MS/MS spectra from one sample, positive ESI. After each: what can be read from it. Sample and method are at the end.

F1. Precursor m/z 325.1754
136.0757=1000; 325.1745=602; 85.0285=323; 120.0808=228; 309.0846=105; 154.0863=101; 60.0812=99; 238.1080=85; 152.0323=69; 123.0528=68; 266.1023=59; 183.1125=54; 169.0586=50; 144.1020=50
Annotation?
Tentative composition C16H25N2O5+. A better scan would help confirm this. Elutes at 2.3 min.

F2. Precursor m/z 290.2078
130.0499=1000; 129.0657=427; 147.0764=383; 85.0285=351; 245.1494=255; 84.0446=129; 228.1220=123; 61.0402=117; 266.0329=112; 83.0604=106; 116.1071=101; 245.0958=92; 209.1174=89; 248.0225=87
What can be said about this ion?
Precursor loses C2H7N to 245.1494. Tentative composition C13H28N3O4+. Elutes at 2.3 min.

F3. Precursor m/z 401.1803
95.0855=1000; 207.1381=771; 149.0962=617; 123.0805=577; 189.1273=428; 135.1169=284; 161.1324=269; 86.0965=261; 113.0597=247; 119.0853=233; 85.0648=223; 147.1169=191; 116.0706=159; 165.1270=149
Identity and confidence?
Low-mass fragments fit 161.1324 C12H17+, 149.0962 C10H13O+, 135.1169 C10H15+, 123.0805 C8H11O+, 119.0853 C9H11+, 113.0597 C6H9O2+, 95.0855 C7H11+, 86.0965 C5H12N+. Commonly read as 86.0965 (leucine or isoleucine immonium), though other structures fit. No formula scored well. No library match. Elutes at 2.3 min.

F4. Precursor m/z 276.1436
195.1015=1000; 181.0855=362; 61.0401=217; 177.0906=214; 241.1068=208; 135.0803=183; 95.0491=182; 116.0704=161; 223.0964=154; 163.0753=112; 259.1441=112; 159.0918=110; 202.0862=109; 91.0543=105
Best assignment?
Precursor loses H2O + NH3 to 241.1068. C12H22NO6+; most likely C12H18O6 as [M+NH4]+. No structure assigned. Elutes at 2.4 min.

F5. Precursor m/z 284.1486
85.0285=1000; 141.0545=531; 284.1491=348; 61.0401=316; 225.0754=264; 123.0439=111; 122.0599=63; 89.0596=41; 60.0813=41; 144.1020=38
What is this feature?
Precursor loses C3H9N to 225.0754. Tentative composition C14H22NO5+. This ion alone may not settle the call. Elutes at 2.4 min.

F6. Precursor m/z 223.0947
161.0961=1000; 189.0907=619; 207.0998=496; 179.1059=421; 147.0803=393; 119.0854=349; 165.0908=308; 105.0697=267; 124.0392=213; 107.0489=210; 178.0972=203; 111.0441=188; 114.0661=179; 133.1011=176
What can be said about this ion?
Precursor loses CO2 to 179.1059. Tentative composition C10H16NaO4+. This ion alone may not settle the call. Elutes at 2.4 min.

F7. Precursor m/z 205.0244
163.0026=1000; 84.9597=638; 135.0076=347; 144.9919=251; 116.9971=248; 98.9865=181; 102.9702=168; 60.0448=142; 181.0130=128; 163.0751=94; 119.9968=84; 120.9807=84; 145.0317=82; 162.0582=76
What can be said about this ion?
Reads as calcium adduct ion (CaC3H9N4O4+). Elutes at 2.4 min.

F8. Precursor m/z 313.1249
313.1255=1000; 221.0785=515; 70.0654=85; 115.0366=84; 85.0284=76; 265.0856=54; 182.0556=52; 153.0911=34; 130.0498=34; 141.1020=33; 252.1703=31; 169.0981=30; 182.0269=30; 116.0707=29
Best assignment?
Low-mass fragments fit 141.1020 C7H13N2O+, 130.0498 C5H8NO3+, 116.0707 C5H10NO2+, 85.0284 C4H5O2+, 70.0654 C4H8N+. Commonly read as 70.0654 (proline immonium), though other structures fit. Candidate ion formulas, none certain: C11H17N6O5+, score 0.14. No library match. Elutes at 2.4 min.

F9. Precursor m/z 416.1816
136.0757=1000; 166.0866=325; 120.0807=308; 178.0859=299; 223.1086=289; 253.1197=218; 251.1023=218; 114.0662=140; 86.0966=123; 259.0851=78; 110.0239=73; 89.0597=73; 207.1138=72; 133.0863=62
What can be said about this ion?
Tentatively Tyr-Ser-Phe, NC(Cc1ccc(O)cc1)C(=O)NC(CO)C(=O)NC(Cc1ccccc1)C(=O)O or a related isomer (C21H25N3O6, [M+H]+). Elutes at 2.4 min.
Structure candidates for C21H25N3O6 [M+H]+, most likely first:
  Tyr-Ser-Phe, NC(Cc1ccc(O)cc1)C(=O)NC(CO)C(=O)NC(Cc1ccccc1)C(=O)O: 0.70
  other: 0.30

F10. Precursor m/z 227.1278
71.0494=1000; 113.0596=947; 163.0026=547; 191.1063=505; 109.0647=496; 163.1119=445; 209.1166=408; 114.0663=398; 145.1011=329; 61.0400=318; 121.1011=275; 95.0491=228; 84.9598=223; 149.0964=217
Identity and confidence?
Precursor loses H2O to 209.1166, 2 H2O to 191.1063, CH2O2 + H2O to 163.1119. Low-mass fragments fit 163.1119 C11H15O+, 149.0964 C10H13O+, 121.1011 C9H13+, 113.0596 C6H9O2+, 109.0647 C7H9O+, 95.0491 C6H7O+, 71.0494 C4H7O+. No formula scored well. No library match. Elutes at 2.4 min.

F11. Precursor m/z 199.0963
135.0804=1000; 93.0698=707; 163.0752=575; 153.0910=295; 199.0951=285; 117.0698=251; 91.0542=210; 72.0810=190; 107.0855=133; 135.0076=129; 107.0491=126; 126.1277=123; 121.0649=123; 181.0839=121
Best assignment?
Precursor loses 2 H2O to 163.0752, CH2O2 to 153.0910, CH2O2 + H2O to 135.0804. C10H15O4+; most likely C10H14O4 as [M+H]+. No structure assigned. Elutes at 2.4 min.

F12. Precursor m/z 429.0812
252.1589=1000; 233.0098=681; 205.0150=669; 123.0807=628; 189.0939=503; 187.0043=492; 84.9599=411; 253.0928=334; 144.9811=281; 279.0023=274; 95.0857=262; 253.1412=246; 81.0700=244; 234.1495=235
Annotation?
Low-mass fragments fit 123.0807 C8H11O+, 95.0857 C7H11+, 81.0700 C6H9+. No formula scored well. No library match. Elutes at 2.4 min.

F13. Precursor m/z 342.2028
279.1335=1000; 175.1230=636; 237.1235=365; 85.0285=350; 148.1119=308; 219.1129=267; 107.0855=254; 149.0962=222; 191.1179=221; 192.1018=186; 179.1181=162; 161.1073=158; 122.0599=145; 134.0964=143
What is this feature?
Low-mass fragments fit 161.1073 C10H13N2+, 149.0962 C10H13O+, 148.1119 C10H14N+, 134.0964 C9H12N+, 122.0599 C7H8NO+, 107.0855 C8H11+, 85.0285 C4H5O2+. Candidate ion formulas, none certain: C16H28N3O5+, score 0.09. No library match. Elutes at 2.4 min.

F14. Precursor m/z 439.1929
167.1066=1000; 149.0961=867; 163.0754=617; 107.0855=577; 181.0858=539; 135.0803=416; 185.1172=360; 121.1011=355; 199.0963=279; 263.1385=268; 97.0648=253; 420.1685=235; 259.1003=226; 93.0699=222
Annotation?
Low-mass fragments fit 149.0961 C10H13O+, 135.0803 C9H11O+, 121.1011 C9H13+, 107.0855 C8H11+, 97.0648 C6H9O+, 93.0699 C7H9+. Candidate ion formulas, none certain: C17H31N2O11+, score 0.10. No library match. Elutes at 2.5 min.

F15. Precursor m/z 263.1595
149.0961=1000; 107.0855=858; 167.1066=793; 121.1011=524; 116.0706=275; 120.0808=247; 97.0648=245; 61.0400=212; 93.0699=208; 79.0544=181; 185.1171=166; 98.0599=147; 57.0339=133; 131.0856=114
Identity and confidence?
Low-mass fragments fit 121.1011 C9H13+, 120.0808 C8H10N+, 116.0706 C5H10NO2+, 107.0855 C8H11+, 98.0599 C5H8NO+, 97.0648 C6H9O+, 93.0699 C7H9+, 79.0544 C6H7+. Commonly read as 120.0808 (phenylalanine immonium), though other structures fit. Candidate ion formulas, none certain: C11H23N2O5+, score 0.61. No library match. Elutes at 2.5 min.

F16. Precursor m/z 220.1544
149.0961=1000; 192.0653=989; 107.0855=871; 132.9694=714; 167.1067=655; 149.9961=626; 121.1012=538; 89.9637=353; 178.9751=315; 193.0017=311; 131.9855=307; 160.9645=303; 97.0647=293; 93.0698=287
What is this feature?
Composition C10H22NO4+; not identified further. Elutes at 2.5 min.

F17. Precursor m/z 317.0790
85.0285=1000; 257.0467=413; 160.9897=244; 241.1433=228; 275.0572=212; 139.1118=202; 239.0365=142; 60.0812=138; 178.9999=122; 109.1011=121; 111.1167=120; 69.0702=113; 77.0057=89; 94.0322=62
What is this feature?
Low-mass fragments fit 139.1118 C9H15O+, 111.1167 C8H15+, 109.1011 C8H13+, 85.0285 C4H5O2+, 69.0702 C5H9+, 60.0812 C3H10N+. Commonly read as 85.0285 (the acylcarnitine marker), though other structures fit. Candidate ion formulas, none certain: C12H17N2O6S+, score 0.08. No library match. Elutes at 2.5 min.

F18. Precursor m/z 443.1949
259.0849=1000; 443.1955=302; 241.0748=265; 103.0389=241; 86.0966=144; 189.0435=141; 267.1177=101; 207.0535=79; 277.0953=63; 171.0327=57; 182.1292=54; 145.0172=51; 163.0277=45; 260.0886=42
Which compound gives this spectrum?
Low-mass fragments fit 103.0389 C4H7O3+, 86.0966 C5H12N+. No formula scored well. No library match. Elutes at 2.5 min.

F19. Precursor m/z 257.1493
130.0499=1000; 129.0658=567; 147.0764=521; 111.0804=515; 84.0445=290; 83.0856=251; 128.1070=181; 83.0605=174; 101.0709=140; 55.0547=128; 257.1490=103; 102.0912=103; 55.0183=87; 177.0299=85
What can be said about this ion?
Precursor loses C5H7NO3 to 128.1070. C12H21N2O4+; most likely C12H20N2O4 as [M+H]+. No structure assigned. Elutes at 2.5 min.
Structure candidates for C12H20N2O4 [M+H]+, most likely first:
  N(2)-[(2E)-3-methylhex-2-enoyl]-glutamine, CCCC(C)=CC(=O)NC(CCC(N)=O)C(=O)O: 0.17
  5-amino-2-(hept-2-enoylamino)-5-oxopentanoic acid, CCCCC=CC(=O)NC(CCC(N)=O)C(=O)O (in silico): 0.06
  other: 0.77

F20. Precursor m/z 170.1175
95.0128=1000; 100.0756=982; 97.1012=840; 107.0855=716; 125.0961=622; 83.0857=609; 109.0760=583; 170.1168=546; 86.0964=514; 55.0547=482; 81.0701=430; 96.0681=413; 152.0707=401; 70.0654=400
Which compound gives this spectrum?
Precursor loses CH3NO to 125.0961. Composition C9H16NO2+; not identified further. Elutes at 2.5 min.

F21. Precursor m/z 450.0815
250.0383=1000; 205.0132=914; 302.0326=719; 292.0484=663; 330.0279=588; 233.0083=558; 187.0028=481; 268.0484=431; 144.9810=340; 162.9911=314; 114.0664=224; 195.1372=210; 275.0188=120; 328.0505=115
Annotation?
Low-mass fragments fit 114.0664 C4H8N3O+. No formula scored well. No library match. Elutes at 2.6 min.

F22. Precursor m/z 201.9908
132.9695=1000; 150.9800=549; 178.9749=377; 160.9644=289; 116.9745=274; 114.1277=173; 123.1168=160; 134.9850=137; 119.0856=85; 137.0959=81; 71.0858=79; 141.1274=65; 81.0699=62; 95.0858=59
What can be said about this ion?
Reads as inorganic or metal-containing ion. Elutes at 2.6 min.

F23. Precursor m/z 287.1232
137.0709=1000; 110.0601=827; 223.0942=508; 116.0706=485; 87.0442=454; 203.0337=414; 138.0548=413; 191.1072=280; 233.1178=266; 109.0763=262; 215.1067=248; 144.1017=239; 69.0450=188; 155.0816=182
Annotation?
Precursor loses C5H8O4 to 155.0816. Low-mass fragments fit 144.1017 C7H14NO2+, 138.0548 C7H8NO2+, 137.0709 C7H9N2O+, 116.0706 C5H10NO2+, 110.0601 C6H8NO+, 109.0763 C6H9N2+, 87.0442 C4H7O2+, 69.0450 C3H5N2+. No formula scored well. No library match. Elutes at 2.6 min.

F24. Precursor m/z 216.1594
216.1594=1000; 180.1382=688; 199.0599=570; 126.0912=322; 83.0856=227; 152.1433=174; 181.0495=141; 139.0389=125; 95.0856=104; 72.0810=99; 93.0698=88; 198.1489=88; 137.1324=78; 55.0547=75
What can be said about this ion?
Precursor loses H2O to 198.1489, 2 H2O to 180.1382, CH2O2 + H2O to 152.1433. C11H22NO3+; most likely C11H21NO3 as [M+H]+. No structure assigned. Elutes at 2.6 min.

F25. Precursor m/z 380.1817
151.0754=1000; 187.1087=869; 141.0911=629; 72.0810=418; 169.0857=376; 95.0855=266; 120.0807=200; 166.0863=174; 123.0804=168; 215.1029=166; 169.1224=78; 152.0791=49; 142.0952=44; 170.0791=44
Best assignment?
Tentatively Asp-Val-Phe, CC(C)C(NC(=O)C(N)CC(=O)O)C(=O)NC(Cc1ccccc1)C(=O)O or a related isomer (C18H25N3O6, [M+H]+). Elutes at 2.6 min.
Structure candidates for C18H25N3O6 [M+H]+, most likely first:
  Asp-Val-Phe, CC(C)C(NC(=O)C(N)CC(=O)O)C(=O)NC(Cc1ccccc1)C(=O)O: 0.29
  other: 0.71

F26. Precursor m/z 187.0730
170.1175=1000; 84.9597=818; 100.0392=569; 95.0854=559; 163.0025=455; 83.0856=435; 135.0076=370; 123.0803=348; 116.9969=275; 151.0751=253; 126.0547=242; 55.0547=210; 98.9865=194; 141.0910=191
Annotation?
Tentative composition C10H12NaO2+. This ion alone may not settle the call. Much of the strong signal is not assigned to this ion. Elutes at 2.6 min.

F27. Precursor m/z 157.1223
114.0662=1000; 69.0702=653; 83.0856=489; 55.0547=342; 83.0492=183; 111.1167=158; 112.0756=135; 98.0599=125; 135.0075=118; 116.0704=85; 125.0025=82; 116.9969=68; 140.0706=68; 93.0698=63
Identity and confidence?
Precursor loses CH2O2 to 111.1167. C9H17O2+; most likely C9H16O2 as [M+H]+. No structure assigned. Elutes at 2.7 min.

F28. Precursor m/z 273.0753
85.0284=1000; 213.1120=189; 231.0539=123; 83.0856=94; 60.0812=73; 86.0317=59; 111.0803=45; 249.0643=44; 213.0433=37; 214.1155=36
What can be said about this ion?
Low-mass fragments fit 85.0284 C4H5O2+, 83.0856 C6H11+, 60.0812 C3H10N+. Commonly read as 85.0284 (the acylcarnitine marker), though other structures fit. No formula scored well. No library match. Elutes at 2.7 min.

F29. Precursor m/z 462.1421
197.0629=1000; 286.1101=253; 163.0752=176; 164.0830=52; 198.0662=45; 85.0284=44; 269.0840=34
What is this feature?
Precursor loses C6H8O6 to 286.1101. C19H28NO10S+; most likely C19H27NO10S as [M+H]+. No structure assigned. Elutes at 2.7 min.

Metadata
Species: Homo sapiens
Mass spectrometer: Q Exactive
Method: C18 RP-UHPLC, positive mode, Q Exactive
Material: urine
Title: IIN - Seed Urine Data
